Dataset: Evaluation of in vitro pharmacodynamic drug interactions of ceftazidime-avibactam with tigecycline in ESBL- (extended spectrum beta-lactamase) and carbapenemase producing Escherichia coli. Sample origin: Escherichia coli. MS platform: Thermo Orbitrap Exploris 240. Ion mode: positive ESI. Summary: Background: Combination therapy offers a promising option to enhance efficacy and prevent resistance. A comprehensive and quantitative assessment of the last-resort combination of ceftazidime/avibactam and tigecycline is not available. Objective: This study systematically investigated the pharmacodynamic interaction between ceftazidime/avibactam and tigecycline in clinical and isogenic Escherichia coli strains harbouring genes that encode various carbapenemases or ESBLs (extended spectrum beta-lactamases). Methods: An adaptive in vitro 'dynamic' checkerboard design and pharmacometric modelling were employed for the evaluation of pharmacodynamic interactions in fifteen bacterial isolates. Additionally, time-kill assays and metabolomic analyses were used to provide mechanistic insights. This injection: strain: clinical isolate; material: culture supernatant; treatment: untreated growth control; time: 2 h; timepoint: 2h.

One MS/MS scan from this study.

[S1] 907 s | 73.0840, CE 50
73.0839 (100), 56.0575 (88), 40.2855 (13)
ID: Ion formula C4H10N+; adduct and structure open. The selected precursor is its M+1 isotope peak.
